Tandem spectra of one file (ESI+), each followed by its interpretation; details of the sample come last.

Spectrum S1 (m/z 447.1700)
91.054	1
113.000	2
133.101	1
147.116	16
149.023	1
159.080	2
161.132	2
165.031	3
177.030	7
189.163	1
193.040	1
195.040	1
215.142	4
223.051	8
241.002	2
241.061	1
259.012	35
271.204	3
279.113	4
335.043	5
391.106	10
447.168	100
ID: By mass alone: 161.132 C12H17+, 147.116 C11H15+. Retention 822 s.

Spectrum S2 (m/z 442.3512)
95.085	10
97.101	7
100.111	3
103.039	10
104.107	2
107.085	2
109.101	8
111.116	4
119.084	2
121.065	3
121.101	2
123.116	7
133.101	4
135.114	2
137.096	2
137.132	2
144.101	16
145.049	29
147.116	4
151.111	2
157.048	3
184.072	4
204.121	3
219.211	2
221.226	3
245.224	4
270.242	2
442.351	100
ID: Ion formula probably C25H48NO5+. Estimated probability 0.59. Retention 831 s.
Peak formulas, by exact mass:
  m/z 95.085 C7H11+
  m/z 97.101 C7H13+
  m/z 100.111 C6H14N+
  m/z 103.039 C4H7O3+
  m/z 104.107 C5H14NO+
  m/z 107.085 C8H11+
  m/z 109.101 C8H13+
  m/z 111.116 C8H15+
  m/z 121.065 C8H9O+
  m/z 121.101 C9H13+
  m/z 123.116 C9H15+
  m/z 133.101 C10H13+
  m/z 137.096 C9H13O+
  m/z 137.132 C10H17+
  m/z 144.101 C7H14NO2+
  m/z 145.049 C6H9O4+
  m/z 147.116 C11H15+
  m/z 151.111 C10H15O+
  m/z 157.048 C7H9O4+
  m/z 184.072 C9H12O4+•
  m/z 219.211 C16H27+
  m/z 221.226 C16H29+
  m/z 270.242 C16H32NO2+
  m/z 442.351 C25H48NO5+ (precursor)

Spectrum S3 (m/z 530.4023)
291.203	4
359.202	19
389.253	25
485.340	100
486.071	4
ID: Ion formula probably C29H56NO7+. A better scan would help confirm this. Much of the strong signal is not assigned to this ion. Retention 836 s.

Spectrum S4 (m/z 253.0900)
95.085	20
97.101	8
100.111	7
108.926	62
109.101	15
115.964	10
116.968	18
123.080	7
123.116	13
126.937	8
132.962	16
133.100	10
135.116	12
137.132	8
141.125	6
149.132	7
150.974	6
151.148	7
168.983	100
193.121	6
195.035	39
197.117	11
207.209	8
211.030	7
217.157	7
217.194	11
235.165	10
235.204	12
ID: By mass alone: 149.132 C11H17+, 135.116 C10H15+, 133.100 C10H13+, 123.116 C9H15+, 109.101 C8H13+, 97.101 C7H13+, 95.085 C7H11+. Retention 857 s.

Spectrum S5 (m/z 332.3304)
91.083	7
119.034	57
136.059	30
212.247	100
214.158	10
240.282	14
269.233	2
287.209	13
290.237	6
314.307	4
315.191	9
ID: Ion formula C23H42N+; adduct and structure open. A better scan would help confirm this. Much of the strong signal is not assigned to this ion. Retention 861 s.

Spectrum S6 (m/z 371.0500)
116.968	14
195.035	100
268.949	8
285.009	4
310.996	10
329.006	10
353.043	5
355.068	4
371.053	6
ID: Tentative formulas, best first: C15H16FN2O4S2+ (83% of fragment height). Retention 875 s.

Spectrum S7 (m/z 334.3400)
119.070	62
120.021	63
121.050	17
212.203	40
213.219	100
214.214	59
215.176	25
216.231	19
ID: By mass alone: 121.050 C5H5N4+, 119.070 C5H11O3+. Retention 881 s.

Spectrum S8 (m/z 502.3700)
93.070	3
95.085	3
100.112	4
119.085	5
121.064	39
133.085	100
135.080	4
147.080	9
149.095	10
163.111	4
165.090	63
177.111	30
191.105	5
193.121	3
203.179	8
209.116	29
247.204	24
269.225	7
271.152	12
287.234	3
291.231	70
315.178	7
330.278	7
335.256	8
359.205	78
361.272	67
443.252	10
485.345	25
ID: Tentatively CCCCCCCCCc1ccc(OCCOCCOCCOCCOCCOCCO)cc1 or a related isomer (C27H48O7, [M+NH4]+). Estimated probability 0.51. Retention 889 s.
Candidates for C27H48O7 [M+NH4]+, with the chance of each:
  CCCCCCCCCc1ccc(OCCOCCOCCOCCOCCOCCO)cc1 0.21
  CCCCCCC(C)(C)c1ccc(OCCOCCOCCOCCOCCOCCO)cc1 0.09
  something else 0.70
Peak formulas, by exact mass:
  m/z 119.085 C9H11+
  m/z 121.064 C8H9O+
  m/z 147.080 C10H11O+
  m/z 149.095 C10H13O+
  m/z 163.111 C11H15O+
  m/z 165.090 C10H13O2+
  m/z 191.105 C12H15O2+
  m/z 203.179 C15H23+
  m/z 209.116 C12H17O3+
  m/z 247.204 C17H27O+
  m/z 269.225 C20H29+
  m/z 271.152 C14H23O5+
  m/z 315.178 C16H27O6+
  m/z 359.205 C18H31O7+
  m/z 485.345 C27H49O7+

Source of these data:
Species: Mus musculus
MS platform: LTQ Orbitrap Velos
Method: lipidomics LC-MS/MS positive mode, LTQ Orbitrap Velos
Time: 1 days
Material: lung
Data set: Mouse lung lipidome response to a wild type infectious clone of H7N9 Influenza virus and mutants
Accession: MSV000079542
